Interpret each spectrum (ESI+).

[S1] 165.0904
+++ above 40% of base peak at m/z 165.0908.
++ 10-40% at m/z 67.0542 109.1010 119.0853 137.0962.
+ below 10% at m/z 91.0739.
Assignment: Tentatively Duroquinone, CC1=C(C)C(=O)C(C)=C(C)C1=O (C10H12O2, [M+H]+). Confidence 0.66. Retention 8.5 min.
Candidates for C10H12O2 [M+H]+, with the chance of each: Duroquinone, CC1=C(C)C(=O)C(C)=C(C)C1=O, p=0.66; something else, p=0.34
Peaks: 67.0542: C5H7+; 109.1010: C8H13+; 119.0853: C9H11+; 137.0962: C9H13O+; 165.0908: C10H13O2+ precursor

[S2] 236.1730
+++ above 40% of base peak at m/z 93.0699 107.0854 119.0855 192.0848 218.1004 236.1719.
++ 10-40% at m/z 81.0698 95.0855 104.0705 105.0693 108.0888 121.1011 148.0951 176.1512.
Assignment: Ion formula probably C15H23O2+. The selected precursor is its M+1 isotope peak. Retention 4.4 min.

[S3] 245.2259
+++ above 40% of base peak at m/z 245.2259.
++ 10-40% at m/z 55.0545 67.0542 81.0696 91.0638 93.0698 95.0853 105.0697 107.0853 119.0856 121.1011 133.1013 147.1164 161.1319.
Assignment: Fragments with one fitting formula: 161.1319 C12H17+, 147.1164 C11H15+, 133.1013 C10H13+, 121.1011 C9H13+, 119.0856 C9H11+, 107.0853 C8H11+, 105.0697 C8H9+, 95.0853 C7H11+, 93.0698 C7H9+, 81.0696 C6H9+, 67.0542 C5H7+, 55.0545 C4H7+. Retention 5.9 min.

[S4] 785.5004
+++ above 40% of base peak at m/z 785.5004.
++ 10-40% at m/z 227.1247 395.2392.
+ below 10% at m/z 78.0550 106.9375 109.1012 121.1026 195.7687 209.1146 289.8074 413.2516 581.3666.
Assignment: Fragments with one fitting formula: 109.1012 C8H13+, 78.0550 C2H8NO2+. Retention 7.9 min.

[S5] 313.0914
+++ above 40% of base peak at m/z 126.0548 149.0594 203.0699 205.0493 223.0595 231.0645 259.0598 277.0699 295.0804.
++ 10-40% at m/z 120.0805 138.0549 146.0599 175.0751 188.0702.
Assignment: Mass differences fit H2O to 295.0804, 2 H2O to 277.0699, 3 H2O to 259.0598. Fragments with one fitting formula: 138.0549 C7H8NO2+, 126.0548 C6H8NO2+, 120.0805 C8H10N+. Retention 4.2 min.

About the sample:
Species: Mus musculus
Instrument: Q Exactive
Study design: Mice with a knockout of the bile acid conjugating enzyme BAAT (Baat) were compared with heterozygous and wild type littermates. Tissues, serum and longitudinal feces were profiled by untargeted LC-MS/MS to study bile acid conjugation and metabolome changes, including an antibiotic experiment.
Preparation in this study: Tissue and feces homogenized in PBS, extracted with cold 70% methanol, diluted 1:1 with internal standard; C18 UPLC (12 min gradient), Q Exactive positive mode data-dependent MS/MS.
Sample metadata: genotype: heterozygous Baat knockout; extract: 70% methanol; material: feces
Study: BAAT knockout mouse metabolome
